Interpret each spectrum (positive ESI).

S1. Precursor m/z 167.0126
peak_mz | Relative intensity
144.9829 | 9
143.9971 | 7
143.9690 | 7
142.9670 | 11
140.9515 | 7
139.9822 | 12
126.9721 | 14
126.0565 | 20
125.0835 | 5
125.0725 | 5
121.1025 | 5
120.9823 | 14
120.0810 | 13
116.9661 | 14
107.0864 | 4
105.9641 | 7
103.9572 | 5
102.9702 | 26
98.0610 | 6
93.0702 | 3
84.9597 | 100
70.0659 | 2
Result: Reads as inorganic or metal-containing ion. This scan alone may not settle the call. tR 8 s.

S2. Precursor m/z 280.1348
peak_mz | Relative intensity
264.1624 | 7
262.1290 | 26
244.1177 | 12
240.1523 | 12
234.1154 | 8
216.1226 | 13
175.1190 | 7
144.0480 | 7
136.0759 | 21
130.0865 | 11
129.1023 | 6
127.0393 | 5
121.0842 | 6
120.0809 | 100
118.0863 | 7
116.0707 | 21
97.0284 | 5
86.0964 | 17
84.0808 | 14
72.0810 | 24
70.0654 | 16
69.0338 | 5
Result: By mass alone: 120.0809 C8H10N+, 118.0863 C5H12NO2+, 116.0707 C5H10NO2+, 86.0964 C5H12N+, 84.0808 C5H10N+, 72.0810 C4H10N+, 70.0654 C4H8N+. Often a marker: 120.0809 (phenylalanine immonium), 86.0964 (leucine or isoleucine immonium), 70.0654 (proline immonium); isomers are possible. tR 33 s.

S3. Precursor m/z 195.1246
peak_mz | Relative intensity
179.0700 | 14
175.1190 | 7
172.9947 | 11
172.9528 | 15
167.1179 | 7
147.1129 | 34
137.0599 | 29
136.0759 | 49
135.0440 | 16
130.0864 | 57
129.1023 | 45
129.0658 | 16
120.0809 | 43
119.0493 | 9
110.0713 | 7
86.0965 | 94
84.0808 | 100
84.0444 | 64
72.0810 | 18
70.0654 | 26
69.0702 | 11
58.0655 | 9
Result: By mass alone: 120.0809 C8H10N+, 86.0965 C5H12N+, 84.0808 C5H10N+, 84.0444 C4H6NO+, 72.0810 C4H10N+, 70.0654 C4H8N+, 58.0655 C3H8N+. Often a marker: 120.0809 (phenylalanine immonium), 86.0965 (leucine or isoleucine immonium), 84.0808 (lysine or pipecolate immonium); isomers are possible. tR 42 s.

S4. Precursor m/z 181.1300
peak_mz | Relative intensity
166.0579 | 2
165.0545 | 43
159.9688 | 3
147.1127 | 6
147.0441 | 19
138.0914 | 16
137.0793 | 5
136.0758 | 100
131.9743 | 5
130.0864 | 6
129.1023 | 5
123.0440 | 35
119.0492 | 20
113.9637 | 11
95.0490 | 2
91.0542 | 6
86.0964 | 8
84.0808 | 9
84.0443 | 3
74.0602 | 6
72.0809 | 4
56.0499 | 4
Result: By mass alone: 86.0964 C5H12N+, 84.0808 C5H10N+, 74.0602 C3H8NO+. tR 50 s.

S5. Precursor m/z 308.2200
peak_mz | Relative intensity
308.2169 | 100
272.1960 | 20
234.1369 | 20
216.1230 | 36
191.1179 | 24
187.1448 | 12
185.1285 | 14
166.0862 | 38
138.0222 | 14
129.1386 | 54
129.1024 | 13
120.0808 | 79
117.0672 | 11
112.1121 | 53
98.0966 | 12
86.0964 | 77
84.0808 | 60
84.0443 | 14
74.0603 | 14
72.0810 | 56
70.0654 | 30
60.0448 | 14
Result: Ion formula probably C13H30N3O5+. tR 70 s.
Peak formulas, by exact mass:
- 308.2169 = C13H30N3O5+ (precursor)
- 272.1960 = C13H26N3O3+ (2 H2O lost)
- 216.1230 = C10H18NO4+ (C3H12N2O lost)
- 191.1179 = C11H15N2O+ (C2H15NO4 lost)
- 187.1448 = C9H19N2O2+ (C4H11NO3 lost)
- 166.0862 = C9H12NO2+ (C4H18N2O3 lost)
- 129.1386 = C7H17N2+ (C6H13NO5 lost)
- 129.1024 = C6H13N2O+ (C7H17NO4 lost)
- 120.0808 = C8H10N+ (C5H20N2O5 lost)
- 112.1121 = C7H14N+ (C6H16N2O5 lost)
- 98.0966 = C6H12N+
- 86.0964 = C5H12N+
- 84.0808 = C5H10N+
- 84.0443 = C4H6NO+
- 74.0603 = C3H8NO+
- 72.0810 = C4H10N+
- 70.0654 = C4H8N+
- 60.0448 = C2H6NO+
Structure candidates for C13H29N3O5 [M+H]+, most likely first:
- NCCCNCCCCNCC(=O)C(O)C(O)C(O)CO (in silico) (0.15)
- something else (0.85)

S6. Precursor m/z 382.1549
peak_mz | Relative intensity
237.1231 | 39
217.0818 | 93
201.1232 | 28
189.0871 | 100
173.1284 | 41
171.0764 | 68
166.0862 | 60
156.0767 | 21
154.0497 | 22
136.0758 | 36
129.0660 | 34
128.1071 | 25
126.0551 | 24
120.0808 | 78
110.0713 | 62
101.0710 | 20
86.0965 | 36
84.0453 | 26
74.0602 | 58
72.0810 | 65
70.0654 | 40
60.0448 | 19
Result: By mass alone: 120.0808 C8H10N+, 101.0710 C4H9N2O+, 86.0965 C5H12N+, 84.0453 C4H6NO+, 74.0602 C3H8NO+, 72.0810 C4H10N+, 70.0654 C4H8N+, 60.0448 C2H6NO+. Often a marker: 120.0808 (phenylalanine immonium), 86.0965 (leucine or isoleucine immonium), 84.0453 (glutamate or glutamine fragment); isomers are possible. tR 92 s.

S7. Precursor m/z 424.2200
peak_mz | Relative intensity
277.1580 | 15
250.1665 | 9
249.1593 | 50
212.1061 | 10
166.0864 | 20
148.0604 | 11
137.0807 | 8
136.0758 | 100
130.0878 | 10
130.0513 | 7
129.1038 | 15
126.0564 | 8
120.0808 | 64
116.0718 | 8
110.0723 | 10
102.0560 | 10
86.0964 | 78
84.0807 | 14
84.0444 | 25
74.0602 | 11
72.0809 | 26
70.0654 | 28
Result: By mass alone: 120.0808 C8H10N+, 102.0560 C4H8NO2+, 86.0964 C5H12N+, 84.0807 C5H10N+, 84.0444 C4H6NO+, 74.0602 C3H8NO+, 72.0809 C4H10N+, 70.0654 C4H8N+. Often a marker: 120.0808 (phenylalanine immonium), 86.0964 (leucine or isoleucine immonium), 84.0444 (glutamate or glutamine fragment); isomers are possible. tR 92 s.

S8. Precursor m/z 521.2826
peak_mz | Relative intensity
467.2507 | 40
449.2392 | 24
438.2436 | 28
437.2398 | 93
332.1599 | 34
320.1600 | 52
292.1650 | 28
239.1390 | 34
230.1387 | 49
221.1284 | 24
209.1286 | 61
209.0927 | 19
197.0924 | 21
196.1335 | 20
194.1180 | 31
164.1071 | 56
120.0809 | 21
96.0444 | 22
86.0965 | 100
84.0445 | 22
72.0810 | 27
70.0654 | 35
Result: Precursor loses 3 H2O to 467.2507. By mass alone: 120.0809 C8H10N+, 86.0965 C5H12N+, 84.0445 C4H6NO+, 72.0810 C4H10N+, 70.0654 C4H8N+. Often a marker: 120.0809 (phenylalanine immonium), 86.0965 (leucine or isoleucine immonium), 84.0445 (glutamate or glutamine fragment); isomers are possible. tR 114 s.

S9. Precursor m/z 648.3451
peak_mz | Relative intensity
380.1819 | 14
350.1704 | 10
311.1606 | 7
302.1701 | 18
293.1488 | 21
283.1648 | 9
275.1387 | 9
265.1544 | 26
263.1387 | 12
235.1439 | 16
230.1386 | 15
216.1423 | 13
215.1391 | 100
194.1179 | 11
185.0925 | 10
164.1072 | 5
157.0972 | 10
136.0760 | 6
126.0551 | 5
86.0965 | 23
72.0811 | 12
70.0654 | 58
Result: By mass alone: 86.0965 C5H12N+, 72.0811 C4H10N+, 70.0654 C4H8N+. Often a marker: 86.0965 (leucine or isoleucine immonium), 70.0654 (proline immonium); isomers are possible. tR 123 s.

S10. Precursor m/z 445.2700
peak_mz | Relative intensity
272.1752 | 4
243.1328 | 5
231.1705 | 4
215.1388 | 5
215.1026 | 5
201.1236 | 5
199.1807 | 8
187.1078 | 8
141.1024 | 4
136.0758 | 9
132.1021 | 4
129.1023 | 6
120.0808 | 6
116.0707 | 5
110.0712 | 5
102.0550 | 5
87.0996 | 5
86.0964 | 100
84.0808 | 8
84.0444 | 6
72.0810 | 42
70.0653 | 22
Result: Tentative formulas, best first: C25H37N2O5+ (score 0.26, explains 93%). By mass alone: 120.0808 C8H10N+, 86.0964 C5H12N+, 84.0808 C5H10N+, 84.0444 C4H6NO+, 72.0810 C4H10N+, 70.0653 C4H8N+. Often a marker: 86.0964 (leucine or isoleucine immonium), 70.0653 (proline immonium); isomers are possible. tR 137 s.

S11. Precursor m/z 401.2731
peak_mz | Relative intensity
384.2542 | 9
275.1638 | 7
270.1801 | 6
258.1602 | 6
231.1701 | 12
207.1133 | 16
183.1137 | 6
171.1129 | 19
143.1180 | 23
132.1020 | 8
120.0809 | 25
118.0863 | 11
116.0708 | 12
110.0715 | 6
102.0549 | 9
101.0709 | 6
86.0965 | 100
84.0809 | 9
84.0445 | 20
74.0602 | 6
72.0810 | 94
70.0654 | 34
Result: Tentatively CCC(C)C(NC(=O)C(NC(=O)C(C)NC(=O)C(N)C(C)C)C(C)C)C(=O)O or a related isomer (C19H36N4O5, [M+H]+). tR 164 s.
Peak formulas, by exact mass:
- 275.1638 = C17H23O3+ (C2H14N4O2 lost)
- 270.1801 = C13H24N3O3+ (C6H13NO2 lost)
- 231.1701 = C11H23N2O3+ (C8H14N2O2 lost)
- 207.1133 = C11H15N2O2+ (C8H22N2O3 lost)
- 183.1137 = C9H15N2O2+
- 171.1129 = C8H15N2O2+
- 143.1180 = C7H15N2O+
- 132.1020 = C6H14NO2+
- 120.0809 = C8H10N+
- 118.0863 = C5H12NO2+
- 116.0708 = C5H10NO2+
- 110.0715 = C5H8N3+
- 102.0549 = C4H8NO2+
- 101.0709 = C4H9N2O+
- 86.0965 = C5H12N+
- 84.0809 = C5H10N+
- 84.0445 = C4H6NO+
- 74.0602 = C3H8NO+
- 72.0810 = C4H10N+
- 70.0654 = C4H8N+

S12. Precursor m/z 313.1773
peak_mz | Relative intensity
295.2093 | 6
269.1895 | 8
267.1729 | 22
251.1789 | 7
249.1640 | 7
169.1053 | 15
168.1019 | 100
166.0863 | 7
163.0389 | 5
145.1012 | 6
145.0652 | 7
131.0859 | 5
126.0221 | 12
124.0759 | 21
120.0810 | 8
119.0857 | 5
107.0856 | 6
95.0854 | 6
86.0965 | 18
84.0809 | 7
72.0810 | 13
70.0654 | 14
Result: Tentative formulas, best first: C15H25N2O5+ (score 0.14, explains 72%). Precursor loses CH2O2 to 267.1729. By mass alone: 145.1012 C11H13+, 131.0859 C10H11+, 120.0810 C8H10N+, 119.0857 C9H11+, 107.0856 C8H11+, 95.0854 C7H11+, 86.0965 C5H12N+, 84.0809 C5H10N+, 72.0810 C4H10N+, 70.0654 C4H8N+. Often a marker: 86.0965 (leucine or isoleucine immonium); isomers are possible. tR 165 s.

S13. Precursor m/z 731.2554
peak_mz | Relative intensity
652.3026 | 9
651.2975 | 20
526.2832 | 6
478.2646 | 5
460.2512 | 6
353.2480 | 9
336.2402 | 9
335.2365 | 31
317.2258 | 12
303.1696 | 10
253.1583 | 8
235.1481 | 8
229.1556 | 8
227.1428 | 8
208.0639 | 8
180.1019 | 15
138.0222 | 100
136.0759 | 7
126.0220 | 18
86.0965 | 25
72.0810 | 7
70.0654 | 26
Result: Precursor loses SO3 to 651.2975. By mass alone: 86.0965 C5H12N+, 72.0810 C4H10N+, 70.0654 C4H8N+. Often a marker: 86.0965 (leucine or isoleucine immonium), 70.0654 (proline immonium); isomers are possible. tR 169 s.

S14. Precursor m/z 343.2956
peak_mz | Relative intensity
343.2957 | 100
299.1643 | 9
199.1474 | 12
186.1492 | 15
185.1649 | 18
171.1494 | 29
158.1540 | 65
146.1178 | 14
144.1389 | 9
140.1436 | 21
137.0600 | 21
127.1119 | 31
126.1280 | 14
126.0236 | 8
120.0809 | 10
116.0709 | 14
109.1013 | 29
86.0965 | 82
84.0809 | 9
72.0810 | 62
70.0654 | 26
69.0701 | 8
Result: Ion formula probably C19H39N2O3+. tR 170 s.
Peak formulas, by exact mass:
- 343.2957 = C19H39N2O3+ (precursor)
- 186.1492 = C10H20NO2+ (C9H19NO lost)
- 185.1649 = C10H21N2O+ (C9H18O2 lost)
- 171.1494 = C9H19N2O+ (C10H20O2 lost)
- 158.1540 = C9H20NO+ (C10H19NO2 lost)
- 146.1178 = C7H16NO2+ (C12H23NO lost)
- 144.1389 = C8H18NO+ (C11H21NO2 lost)
- 140.1436 = C9H18N+
- 137.0600 = C8H9O2+
- 127.1119 = C8H15O+
- 126.1280 = C8H16N+
- 120.0809 = C8H10N+
- 116.0709 = C5H10NO2+
- 109.1013 = C8H13+
- 86.0965 = C5H12N+
- 84.0809 = C5H10N+
- 72.0810 = C4H10N+
- 70.0654 = C4H8N+
- 69.0701 = C5H9+

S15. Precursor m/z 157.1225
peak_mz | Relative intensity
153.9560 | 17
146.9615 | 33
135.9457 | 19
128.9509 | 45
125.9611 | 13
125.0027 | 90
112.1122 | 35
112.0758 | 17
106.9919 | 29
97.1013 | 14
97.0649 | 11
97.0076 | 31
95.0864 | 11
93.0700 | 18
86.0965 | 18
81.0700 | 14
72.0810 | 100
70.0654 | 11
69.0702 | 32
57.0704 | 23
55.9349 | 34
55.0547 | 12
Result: Precursor loses C2H4O2 to 97.1013. By mass alone: 112.1122 C7H14N+, 97.1013 C7H13+, 95.0864 C7H11+, 86.0965 C5H12N+, 81.0700 C6H9+, 69.0702 C5H9+, 57.0704 C4H9+, 55.0547 C4H7+. Often a marker: 86.0965 (leucine or isoleucine immonium); isomers are possible. tR 174 s.

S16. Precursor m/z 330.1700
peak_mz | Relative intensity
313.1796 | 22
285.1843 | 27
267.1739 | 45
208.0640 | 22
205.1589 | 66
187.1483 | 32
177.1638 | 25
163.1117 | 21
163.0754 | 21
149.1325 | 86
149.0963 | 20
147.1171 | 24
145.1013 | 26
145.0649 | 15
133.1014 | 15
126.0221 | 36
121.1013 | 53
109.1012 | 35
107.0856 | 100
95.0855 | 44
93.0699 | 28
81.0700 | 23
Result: Tentative formulas, best first: C19H24NO4+ (score 0.63, explains 83%). Under C19H24NO4+: fragment formulas: 205.1589 C14H21O+, 187.1483 C14H19+, 177.1638 C13H21+, 163.1117 C11H15O+, 163.0754 C10H11O2+, 149.1325 C11H17+, 149.0963 C10H13O+, 147.1171 C11H15+, 145.1013 C11H13+, 145.0649 C10H9O+, 133.1014 C10H13+, 121.1013 C9H13+, 109.1012 C8H13+, 107.0856 C8H11+, 95.0855 C7H11+, 93.0699 C7H9+, 81.0700 C6H9+. tR 180 s.

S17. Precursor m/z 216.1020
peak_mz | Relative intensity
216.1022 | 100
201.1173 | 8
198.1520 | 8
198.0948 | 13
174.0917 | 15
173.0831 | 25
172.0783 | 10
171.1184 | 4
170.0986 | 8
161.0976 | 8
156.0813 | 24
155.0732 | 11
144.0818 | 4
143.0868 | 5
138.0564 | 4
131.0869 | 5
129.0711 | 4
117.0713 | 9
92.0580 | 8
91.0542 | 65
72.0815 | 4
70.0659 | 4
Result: The ion is C13H14NO2+. This scan alone may not settle the call. tR 184 s.
Peak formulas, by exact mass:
- 216.1022 = C13H14NO2+ (precursor)
- 174.0917 = C11H12NO+ (C2H2O lost)
- 173.0831 = C11H11NO+•
- 156.0813 = C11H10N+ (C2H4O2 lost)
- 155.0732 = C11H9N+•
- 144.0818 = C10H10N+ (C3H4O2 lost)
- 91.0542 = C7H7+ (C6H7NO2 lost)
- 70.0659 = C4H8N+ (C9H6O2 lost)

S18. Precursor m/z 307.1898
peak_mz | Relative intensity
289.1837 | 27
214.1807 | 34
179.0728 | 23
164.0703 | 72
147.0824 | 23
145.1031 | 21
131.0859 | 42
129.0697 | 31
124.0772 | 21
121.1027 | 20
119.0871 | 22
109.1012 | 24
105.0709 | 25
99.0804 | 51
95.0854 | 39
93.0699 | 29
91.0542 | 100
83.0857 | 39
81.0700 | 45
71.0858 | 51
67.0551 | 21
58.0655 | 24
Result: By mass alone: 131.0859 C10H11+, 129.0697 C10H9+, 109.1012 C8H13+, 105.0709 C8H9+, 95.0854 C7H11+, 93.0699 C7H9+, 91.0542 C7H7+, 83.0857 C6H11+, 81.0700 C6H9+, 71.0858 C5H11+, 67.0551 C5H7+, 58.0655 C3H8N+. Often a marker: 91.0542 (benzyl or tropylium); isomers are possible. tR 200 s.

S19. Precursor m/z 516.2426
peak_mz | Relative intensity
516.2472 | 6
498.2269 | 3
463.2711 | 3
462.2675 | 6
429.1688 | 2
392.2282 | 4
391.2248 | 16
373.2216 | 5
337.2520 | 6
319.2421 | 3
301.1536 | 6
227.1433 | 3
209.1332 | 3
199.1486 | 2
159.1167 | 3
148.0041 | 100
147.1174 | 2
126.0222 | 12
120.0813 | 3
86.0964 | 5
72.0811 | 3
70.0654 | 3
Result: Likely formula C26H39NO6S ([M+Na]+, ion C26H39NNaO6S+). tR 213 s.
Peak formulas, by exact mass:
- 391.2248 = C24H32NaO3+ (C2H7NO3S lost)
- 373.2216 = C23H33O2S+ (C3H6NNaO4 lost)
- 148.0041 = C2H7NNaO3S+
- 126.0222 = C2H8NO3S+
- 86.0964 = C5H12N+

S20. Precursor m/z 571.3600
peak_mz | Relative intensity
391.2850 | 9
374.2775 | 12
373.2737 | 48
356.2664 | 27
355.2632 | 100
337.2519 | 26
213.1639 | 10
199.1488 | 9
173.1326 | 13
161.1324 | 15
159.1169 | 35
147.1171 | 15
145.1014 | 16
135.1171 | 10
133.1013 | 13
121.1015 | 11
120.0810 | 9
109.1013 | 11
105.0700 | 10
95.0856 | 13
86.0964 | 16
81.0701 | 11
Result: By mass alone: 173.1326 C13H17+, 161.1324 C12H17+, 159.1169 C12H15+, 147.1171 C11H15+, 145.1014 C11H13+, 135.1171 C10H15+, 133.1013 C10H13+, 121.1015 C9H13+, 120.0810 C8H10N+, 109.1013 C8H13+, 105.0700 C8H9+, 95.0856 C7H11+, 86.0964 C5H12N+, 81.0701 C6H9+. Often a marker: 86.0964 (leucine or isoleucine immonium); isomers are possible. tR 217 s.

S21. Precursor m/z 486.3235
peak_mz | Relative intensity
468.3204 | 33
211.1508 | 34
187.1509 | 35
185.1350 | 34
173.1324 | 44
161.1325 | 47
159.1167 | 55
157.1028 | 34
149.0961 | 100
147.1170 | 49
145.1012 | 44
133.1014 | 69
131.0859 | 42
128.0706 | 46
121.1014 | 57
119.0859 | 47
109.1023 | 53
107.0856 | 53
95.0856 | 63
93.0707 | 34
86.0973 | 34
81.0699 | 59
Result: Tentative formulas, best first: C26H48NO5S+ (score 0.32, explains 91%). By mass alone: 173.1324 C13H17+, 161.1325 C12H17+, 159.1167 C12H15+, 147.1170 C11H15+, 145.1012 C11H13+, 133.1014 C10H13+, 131.0859 C10H11+, 121.1014 C9H13+, 119.0859 C9H11+, 107.0856 C8H11+, 95.0856 C7H11+, 93.0707 C7H9+, 86.0973 C5H12N+, 81.0699 C6H9+. Often a marker: 86.0973 (leucine or isoleucine immonium); isomers are possible. tR 244 s.

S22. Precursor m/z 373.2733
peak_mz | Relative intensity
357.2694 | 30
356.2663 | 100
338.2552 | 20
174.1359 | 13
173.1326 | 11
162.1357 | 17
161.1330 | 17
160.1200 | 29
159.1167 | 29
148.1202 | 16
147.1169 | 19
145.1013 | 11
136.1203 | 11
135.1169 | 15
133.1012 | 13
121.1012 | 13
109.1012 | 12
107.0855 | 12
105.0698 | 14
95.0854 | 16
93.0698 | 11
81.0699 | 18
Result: Ion formula probably C24H37O3+. Some main peaks are unassigned, so the spectrum may be mixed. tR 250 s.

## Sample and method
Organism or sample type: Mus musculus
Acquired on: Q Exactive
Sample: time: age 14.5 weeks; medium: high-fat diet; health: healthy; material: feces; method: RPLC positive mode Q Exactive; genotype: Ldlr knockout; treatment: air (control)
Project: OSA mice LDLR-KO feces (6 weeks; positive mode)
